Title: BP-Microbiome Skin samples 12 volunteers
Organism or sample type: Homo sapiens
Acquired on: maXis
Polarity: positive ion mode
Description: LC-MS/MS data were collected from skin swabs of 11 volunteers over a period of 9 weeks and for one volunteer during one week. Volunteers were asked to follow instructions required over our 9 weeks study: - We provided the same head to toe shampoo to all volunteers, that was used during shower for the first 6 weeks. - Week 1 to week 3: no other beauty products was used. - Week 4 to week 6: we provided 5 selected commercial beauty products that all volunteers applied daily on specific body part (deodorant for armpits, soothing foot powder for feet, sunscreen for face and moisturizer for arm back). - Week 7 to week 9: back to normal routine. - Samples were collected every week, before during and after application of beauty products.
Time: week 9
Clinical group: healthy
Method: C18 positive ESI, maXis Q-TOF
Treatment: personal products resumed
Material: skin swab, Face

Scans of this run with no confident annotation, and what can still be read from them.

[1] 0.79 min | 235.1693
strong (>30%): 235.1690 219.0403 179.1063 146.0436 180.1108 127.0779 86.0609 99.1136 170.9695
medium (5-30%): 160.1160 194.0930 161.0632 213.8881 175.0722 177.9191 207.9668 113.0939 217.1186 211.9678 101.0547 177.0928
Tentative composition C15H23O2+. This spectrum alone may not be enough to confirm it. Much of the strong signal is not assigned to this ion.

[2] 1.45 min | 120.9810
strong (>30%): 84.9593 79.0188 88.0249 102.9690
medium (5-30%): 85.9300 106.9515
Precursor loses 2 H2O to 84.9593.

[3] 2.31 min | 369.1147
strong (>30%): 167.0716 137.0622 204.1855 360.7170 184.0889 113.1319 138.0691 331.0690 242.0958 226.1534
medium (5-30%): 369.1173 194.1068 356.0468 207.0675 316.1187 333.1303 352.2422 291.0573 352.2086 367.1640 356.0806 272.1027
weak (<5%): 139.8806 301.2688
Ion formula C15H22NaO9+; adduct and structure open. Another ion of the same compound would help confirm this.

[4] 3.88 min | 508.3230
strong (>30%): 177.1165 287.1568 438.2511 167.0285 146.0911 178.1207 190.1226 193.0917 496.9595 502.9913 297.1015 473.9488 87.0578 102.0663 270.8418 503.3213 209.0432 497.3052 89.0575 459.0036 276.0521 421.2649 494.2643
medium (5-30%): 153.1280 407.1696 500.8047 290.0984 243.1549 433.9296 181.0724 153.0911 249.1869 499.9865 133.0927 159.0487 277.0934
Small ions: 146.0911 C5H12N3O2+.

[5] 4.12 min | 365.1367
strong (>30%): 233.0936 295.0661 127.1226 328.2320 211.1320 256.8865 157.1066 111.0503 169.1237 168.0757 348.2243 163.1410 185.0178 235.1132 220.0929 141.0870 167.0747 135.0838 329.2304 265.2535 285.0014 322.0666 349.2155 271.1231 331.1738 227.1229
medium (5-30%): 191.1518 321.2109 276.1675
Precursor loses C5H8O4 to 233.0936. Small ions: 169.1237 C10H17O2+, 127.1226 C7H15N2+.

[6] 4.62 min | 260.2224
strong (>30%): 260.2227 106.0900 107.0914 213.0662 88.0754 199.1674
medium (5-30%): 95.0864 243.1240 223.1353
Tentative composition C14H30NO3+.

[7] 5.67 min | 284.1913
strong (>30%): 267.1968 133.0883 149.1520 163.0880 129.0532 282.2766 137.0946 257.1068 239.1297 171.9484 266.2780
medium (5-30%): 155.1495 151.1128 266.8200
Precursor loses C5H7NO3 to 155.1495.

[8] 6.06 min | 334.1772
strong (>30%): 253.2150 149.0597 [C9H9O2+] 105.0339 [C7H5O+] 311.1551 155.0900 [C9H15S+] 151.0980 332.3401 331.2538 176.0784 119.0713 [C5H11O3+] 231.2341 254.2079 249.1463
medium (5-30%): 305.1669 171.1360 228.9153 206.8875 243.1984 255.8555 307.9758
weak (<5%): 120.0843 [C5H14NS+]
Tentative composition C14H28N3O4S+. This spectrum alone may not be enough to confirm it. Estimated probability 0.61.

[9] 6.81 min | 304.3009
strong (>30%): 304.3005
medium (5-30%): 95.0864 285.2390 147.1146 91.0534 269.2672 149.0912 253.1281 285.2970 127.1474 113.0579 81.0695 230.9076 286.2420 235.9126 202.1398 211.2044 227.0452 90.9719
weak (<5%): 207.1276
Small ions: 127.1474 C9H19+, 95.0864 C7H11+.

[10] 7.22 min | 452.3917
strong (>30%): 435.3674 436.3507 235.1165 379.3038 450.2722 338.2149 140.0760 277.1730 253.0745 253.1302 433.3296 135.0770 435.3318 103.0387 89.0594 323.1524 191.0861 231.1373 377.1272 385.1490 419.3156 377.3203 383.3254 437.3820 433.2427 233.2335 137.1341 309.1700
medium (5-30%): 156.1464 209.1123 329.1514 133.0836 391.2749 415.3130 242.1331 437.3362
Precursor loses NH3 to 435.3674. Small ions: 103.0387 C4H7O3+, 89.0594 C4H9O2+. Possible markers: 89.0594 (polyethylene glycol unit).

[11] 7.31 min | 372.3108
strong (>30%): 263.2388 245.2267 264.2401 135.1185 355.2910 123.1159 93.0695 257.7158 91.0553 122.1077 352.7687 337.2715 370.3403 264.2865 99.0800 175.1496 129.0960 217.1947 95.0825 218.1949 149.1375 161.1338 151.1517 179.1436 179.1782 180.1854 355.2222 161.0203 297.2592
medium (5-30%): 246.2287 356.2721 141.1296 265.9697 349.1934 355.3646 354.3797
A weak lead: MG 18:2, C21H38O4, [M+NH4]+. Much of the strong signal is not assigned to this ion.

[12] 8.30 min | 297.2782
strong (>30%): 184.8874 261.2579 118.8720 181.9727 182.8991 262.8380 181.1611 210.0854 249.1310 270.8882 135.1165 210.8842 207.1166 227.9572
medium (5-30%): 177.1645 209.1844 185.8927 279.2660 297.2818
Precursor loses H2O to 279.2660, 2 H2O to 261.2579.

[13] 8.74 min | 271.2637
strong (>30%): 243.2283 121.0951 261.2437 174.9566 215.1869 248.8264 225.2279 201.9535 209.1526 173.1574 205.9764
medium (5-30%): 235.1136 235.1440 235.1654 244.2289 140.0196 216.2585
Tentative composition C17H35O2+. A better scan would help confirm this. Much of the strong signal is not assigned to this ion.

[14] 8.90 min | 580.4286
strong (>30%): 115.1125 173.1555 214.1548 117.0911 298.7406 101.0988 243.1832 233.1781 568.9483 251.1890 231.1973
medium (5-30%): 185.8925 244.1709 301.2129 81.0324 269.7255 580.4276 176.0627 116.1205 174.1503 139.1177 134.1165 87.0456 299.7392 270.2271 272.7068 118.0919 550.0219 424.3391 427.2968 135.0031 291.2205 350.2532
Small ions: 174.1503 C9H20NO2+, 134.1165 C6H16NO2+, 115.1125 C7H15O+.

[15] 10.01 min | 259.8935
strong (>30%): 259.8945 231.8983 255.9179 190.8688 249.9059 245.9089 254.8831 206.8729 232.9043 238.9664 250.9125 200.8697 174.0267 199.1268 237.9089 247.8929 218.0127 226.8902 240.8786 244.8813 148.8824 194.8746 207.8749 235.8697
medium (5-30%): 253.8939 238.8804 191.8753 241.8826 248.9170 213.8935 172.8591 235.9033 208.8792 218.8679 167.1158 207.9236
Precursor loses H2O to 241.8826, CO to 231.8983.
